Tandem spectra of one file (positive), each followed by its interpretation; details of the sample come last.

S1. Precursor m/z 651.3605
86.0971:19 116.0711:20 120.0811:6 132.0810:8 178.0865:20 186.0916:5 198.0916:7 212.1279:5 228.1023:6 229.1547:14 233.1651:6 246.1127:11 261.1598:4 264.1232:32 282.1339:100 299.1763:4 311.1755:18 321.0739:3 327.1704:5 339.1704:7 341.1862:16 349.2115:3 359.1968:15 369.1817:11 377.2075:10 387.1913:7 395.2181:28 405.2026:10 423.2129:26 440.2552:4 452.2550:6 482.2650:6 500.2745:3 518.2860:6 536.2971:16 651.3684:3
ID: Ion C32H51N4O10+, likely [M+H]+ of C32H50N4O10; structure open. This scan alone may not settle the call. Confidence 0.82. Retention time: 294 s.

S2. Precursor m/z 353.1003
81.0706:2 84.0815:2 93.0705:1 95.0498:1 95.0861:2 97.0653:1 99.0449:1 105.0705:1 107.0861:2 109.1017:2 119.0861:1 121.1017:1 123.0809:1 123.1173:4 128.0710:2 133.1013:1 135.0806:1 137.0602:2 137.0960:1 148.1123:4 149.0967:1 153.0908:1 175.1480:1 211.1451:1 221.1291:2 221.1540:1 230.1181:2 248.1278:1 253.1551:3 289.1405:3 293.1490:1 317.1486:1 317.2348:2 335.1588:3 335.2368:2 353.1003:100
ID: Small ions: 148.1123 C10H14N+, 123.1173 C9H15+, 81.0706 C6H9+. No formula scored well. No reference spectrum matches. Retention time: 295 s.

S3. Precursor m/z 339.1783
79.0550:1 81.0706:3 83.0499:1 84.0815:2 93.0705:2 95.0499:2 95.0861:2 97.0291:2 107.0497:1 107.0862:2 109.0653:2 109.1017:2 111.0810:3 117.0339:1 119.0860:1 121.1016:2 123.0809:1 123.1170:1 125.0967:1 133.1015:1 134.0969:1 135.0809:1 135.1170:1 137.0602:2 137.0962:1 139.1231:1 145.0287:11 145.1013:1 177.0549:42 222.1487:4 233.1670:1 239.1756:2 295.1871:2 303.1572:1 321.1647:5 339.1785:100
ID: Small ions: 111.0810 C7H11O+, 95.0861 C7H11+, 81.0706 C6H9+. No formula scored well. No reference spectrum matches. Retention time: 294 s.

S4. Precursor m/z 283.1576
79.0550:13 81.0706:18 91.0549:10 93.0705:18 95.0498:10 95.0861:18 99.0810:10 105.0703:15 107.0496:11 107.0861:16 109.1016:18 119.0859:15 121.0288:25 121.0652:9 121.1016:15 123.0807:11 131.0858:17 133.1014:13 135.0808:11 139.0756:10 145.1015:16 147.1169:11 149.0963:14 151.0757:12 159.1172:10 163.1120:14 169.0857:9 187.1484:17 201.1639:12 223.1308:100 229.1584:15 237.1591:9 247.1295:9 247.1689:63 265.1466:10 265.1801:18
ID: Precursor loses H2O to 265.1466. Small ions: 109.1016 C8H13+, 93.0705 C7H9+, 81.0706 C6H9+. No formula scored well. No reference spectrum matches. Retention time: 298 s.

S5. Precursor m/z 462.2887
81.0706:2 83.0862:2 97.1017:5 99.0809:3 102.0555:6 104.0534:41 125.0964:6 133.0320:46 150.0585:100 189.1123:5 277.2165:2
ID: Best ion formula, uncertain: C23H44NO6S+. Confidence 0.72. Retention time: 303 s.

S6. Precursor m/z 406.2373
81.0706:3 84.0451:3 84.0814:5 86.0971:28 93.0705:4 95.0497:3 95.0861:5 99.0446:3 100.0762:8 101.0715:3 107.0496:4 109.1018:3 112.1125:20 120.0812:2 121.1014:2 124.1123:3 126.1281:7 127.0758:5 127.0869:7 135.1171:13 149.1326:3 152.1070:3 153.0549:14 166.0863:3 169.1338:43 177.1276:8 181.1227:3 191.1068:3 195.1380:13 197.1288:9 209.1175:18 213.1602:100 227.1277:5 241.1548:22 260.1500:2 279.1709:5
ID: Small ions: 135.1171 C10H15+, 112.1125 C7H14N+, 86.0971 C5H12N+. Tentative formulas, best first: C18H36N3O5S+ (score 0.49, explains 100%). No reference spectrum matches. Retention time: 296 s.

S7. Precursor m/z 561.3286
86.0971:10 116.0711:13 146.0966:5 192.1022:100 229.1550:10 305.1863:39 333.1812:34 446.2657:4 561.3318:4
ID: Best ion formula, uncertain: C29H45N4O7+. Confidence 0.62. Retention time: 312 s.

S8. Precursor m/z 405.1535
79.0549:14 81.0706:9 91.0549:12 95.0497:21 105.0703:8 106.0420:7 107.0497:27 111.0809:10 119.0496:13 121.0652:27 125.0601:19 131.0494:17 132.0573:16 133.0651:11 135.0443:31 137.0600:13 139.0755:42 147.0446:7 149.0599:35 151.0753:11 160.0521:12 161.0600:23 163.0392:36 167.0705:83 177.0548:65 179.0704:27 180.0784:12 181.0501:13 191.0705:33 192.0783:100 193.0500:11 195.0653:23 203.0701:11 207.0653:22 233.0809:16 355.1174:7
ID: [M+H]+ of C21H24O8; a weak lead is Nitidanin, COc1cc(C2Oc3cc(C=CCO)cc(OC)c3OC2CO)cc(OC)c1O or something close to it. Confidence 0.50. Retention time: 310 s.
Possible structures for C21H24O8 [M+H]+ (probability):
- Nitidanin, COc1cc(C2Oc3cc(C=CCO)cc(OC)c3OC2CO)cc(OC)c1O: 0.40
- COc1cc(C=CC=O)ccc1OC(CO)C(O)c1cc(OC)c(O)c(OC)c1: 0.04
- C=CC(O)c1cc(OC)c2c(c1)OC(c1cc(OC)c(O)c(OC)c1)C(CO)O2: 0.04
- something else: 0.52

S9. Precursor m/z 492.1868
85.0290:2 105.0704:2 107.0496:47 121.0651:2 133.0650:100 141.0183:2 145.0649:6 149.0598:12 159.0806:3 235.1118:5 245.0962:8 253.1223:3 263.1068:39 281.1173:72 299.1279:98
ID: [M+NH4]+ of C24H26O10; a weak lead is Enterolactone 3''-glucuronide, O=C1OCC(Cc2cccc(OC3OC(C(=O)O)C(O)C(O)C3O)c2)C1Cc1cccc(O)c1 or something close to it. Class: Lignan glycosides. Confidence 0.52. Retention time: 303 s.
Possible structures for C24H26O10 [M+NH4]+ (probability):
- Enterolactone 3''-glucuronide, O=C1OCC(Cc2cccc(OC3OC(C(=O)O)C(O)C(O)C3O)c2)C1Cc1cccc(O)c1: 0.26
- Enterolactone 3'-glucuronide, O=C1OCC(Cc2cccc(O)c2)C1Cc1cccc(OC2OC(C(=O)O)C(O)C(O)C2O)c1: 0.24
- something else: 0.50

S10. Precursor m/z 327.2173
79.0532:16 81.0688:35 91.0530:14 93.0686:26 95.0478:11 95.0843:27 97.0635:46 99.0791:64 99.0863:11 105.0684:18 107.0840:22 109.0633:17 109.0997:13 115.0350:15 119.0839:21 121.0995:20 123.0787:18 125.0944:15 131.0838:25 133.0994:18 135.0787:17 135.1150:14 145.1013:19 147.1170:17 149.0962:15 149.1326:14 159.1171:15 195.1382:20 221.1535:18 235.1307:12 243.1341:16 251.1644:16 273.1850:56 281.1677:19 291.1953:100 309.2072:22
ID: Precursor loses H2O to 309.2072, 3 H2O to 273.1850. The ion is C18H31O5+. This scan alone may not settle the call. Retention time: 295 s.

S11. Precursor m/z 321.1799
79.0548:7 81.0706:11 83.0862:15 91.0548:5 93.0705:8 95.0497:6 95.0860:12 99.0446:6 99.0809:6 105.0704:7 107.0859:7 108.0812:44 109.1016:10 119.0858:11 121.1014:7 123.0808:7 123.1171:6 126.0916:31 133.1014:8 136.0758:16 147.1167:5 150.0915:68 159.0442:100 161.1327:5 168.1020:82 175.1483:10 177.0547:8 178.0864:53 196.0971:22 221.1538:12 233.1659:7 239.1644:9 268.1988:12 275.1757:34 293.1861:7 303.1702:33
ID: Precursor loses H2O to 303.1702, CH2O2 to 275.1757. Ion C17H25N2O4+, likely [M+H]+ of C17H24N2O4; structure open. This scan alone may not settle the call. Confidence 0.76. Retention time: 316 s.

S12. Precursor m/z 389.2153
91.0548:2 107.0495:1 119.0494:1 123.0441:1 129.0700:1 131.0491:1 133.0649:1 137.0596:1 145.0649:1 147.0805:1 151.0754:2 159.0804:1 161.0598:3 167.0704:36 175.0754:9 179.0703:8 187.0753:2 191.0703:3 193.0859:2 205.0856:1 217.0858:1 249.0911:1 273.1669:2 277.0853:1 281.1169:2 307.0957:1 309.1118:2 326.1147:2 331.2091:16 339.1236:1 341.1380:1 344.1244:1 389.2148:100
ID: Tentative formulas, best first: C23H33O3S+ (score 0.64, explains 86%). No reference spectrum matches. Retention time: 300 s.

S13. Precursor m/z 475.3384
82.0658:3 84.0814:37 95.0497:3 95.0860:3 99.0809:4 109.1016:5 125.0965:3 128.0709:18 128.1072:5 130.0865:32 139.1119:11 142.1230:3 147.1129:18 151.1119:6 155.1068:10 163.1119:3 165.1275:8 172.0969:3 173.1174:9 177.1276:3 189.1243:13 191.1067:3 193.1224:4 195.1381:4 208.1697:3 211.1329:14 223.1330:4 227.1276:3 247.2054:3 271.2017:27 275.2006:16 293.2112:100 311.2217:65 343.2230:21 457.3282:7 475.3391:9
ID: Best ion formula, uncertain: C24H47N2O7+. Confidence 0.59. Retention time: 292 s.

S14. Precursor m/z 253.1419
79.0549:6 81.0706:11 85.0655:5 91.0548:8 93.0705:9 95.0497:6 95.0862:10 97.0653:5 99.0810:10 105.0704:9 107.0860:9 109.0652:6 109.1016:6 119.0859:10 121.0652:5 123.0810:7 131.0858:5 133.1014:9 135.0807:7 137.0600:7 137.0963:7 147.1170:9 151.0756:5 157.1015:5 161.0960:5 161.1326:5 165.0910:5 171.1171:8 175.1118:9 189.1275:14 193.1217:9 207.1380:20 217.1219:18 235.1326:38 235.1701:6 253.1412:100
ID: Precursor loses H2O to 235.1326, 2 H2O to 217.1219, C2H4O2 to 193.1217. Small ions: 99.0810 C6H11O+, 95.0862 C7H11+, 81.0706 C6H9+. No formula scored well. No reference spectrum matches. Retention time: 307 s.

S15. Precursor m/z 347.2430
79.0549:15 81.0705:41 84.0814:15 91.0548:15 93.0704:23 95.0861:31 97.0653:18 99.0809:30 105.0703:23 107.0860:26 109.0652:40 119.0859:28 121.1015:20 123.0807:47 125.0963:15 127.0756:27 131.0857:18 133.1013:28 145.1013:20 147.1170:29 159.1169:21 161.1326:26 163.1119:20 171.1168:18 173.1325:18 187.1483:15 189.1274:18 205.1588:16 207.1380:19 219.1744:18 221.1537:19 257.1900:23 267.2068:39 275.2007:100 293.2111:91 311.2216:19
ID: Precursor loses 2 H2O to 311.2216, 3 H2O to 293.2111. Small ions: 123.0807 C8H11O+, 109.0652 C7H9O+, 81.0705 C6H9+. No formula scored well. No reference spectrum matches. Retention time: 304 s.

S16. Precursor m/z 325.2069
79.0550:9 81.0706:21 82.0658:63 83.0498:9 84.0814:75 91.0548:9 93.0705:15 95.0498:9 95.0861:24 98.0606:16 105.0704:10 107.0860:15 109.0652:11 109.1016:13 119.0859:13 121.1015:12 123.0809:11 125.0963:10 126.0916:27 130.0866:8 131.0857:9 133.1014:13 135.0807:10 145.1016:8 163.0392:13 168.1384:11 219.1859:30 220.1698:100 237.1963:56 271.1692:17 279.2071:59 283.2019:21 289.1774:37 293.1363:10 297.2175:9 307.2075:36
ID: Small ions: 126.0916 C7H12NO+, 84.0814 C5H10N+, 82.0658 C5H8N+. No formula scored well. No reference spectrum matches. Retention time: 310 s.

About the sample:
Sample origin: Mus musculus
Instrument: Q Exactive
Preparation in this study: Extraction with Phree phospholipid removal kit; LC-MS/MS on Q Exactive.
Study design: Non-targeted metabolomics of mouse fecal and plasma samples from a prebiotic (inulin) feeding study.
Treatment: inulin prebiotic
Extract: Phree phospholipid removal kit
Data set: Plasma and Fecal Samples
